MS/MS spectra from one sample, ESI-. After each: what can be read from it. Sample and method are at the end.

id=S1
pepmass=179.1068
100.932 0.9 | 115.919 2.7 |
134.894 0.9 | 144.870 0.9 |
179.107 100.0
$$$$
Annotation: Likely inorganic or metal-containing ion. Retention 1.2 min. CE 21.5.

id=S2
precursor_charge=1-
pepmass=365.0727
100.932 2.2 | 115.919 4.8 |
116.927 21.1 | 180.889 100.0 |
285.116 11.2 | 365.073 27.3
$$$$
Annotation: Likely inorganic or metal-containing ion. Retention 1.2 min. CE 21.5.

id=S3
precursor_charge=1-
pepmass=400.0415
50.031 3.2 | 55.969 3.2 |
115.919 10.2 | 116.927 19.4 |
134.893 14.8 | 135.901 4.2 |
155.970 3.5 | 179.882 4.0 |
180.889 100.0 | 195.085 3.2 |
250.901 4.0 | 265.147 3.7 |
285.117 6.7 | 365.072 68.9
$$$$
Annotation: Likely inorganic or metal-containing ion. Retention 1.2 min. CE 21.5.

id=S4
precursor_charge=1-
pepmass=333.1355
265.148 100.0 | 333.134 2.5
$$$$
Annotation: Tentatively Dodecyl sulfate, CCCCCCCCCCCCOS(=O)(=O)O or a related isomer (C12H26O4S, [M-H+HCOONa]-). This ion alone may not settle the call. Retention 1.2 min. CE 21.5.
Peaks: m/z 265.148 C12H25O4S- (CHNaO2 lost); m/z 333.134 precursor

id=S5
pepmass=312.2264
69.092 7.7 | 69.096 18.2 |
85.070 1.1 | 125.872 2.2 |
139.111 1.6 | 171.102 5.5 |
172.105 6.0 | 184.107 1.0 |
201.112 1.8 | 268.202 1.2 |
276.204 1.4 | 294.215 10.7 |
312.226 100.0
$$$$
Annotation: Tentative composition C18H31O4-. The selected precursor is its M+1 isotope peak. Retention 1.2 min. CE 21.5.

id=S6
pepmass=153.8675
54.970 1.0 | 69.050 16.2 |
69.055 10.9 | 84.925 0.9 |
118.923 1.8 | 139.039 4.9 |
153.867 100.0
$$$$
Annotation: Likely inorganic or metal-containing ion. A better scan would help confirm this. Retention 1.2 min. CE 21.5.

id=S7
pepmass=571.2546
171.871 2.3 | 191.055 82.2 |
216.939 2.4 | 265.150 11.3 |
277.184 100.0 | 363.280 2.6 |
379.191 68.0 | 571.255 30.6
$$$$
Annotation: Tentative composition C31H39O10-. Retention 1.2 min. CE 21.5.
Peaks: m/z 191.055 C7H11O6-; m/z 379.191 C24H27O4-; m/z 571.255 precursor

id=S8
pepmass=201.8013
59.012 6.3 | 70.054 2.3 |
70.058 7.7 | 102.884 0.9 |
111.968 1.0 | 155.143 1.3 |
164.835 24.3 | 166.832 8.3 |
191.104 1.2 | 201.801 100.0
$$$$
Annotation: Likely inorganic or metal-containing ion. A better scan would help confirm this. Retention 1.2 min. CE 21.5.

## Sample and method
Organism or sample type: Solanum lycopersicum
MS platform: Thermo Q Exactive Plus Orbitrap
Sample: treatment: control (no waterlogging); strain: Moneymaker; extract: isopropanol/chloroform/methanol lipid extraction; material: roots; method: C30 reversed phase, negative mode; chromatography: Reversed phase; Thermo Accucore C30 (150 x 2.1mm,2.6um)
Project: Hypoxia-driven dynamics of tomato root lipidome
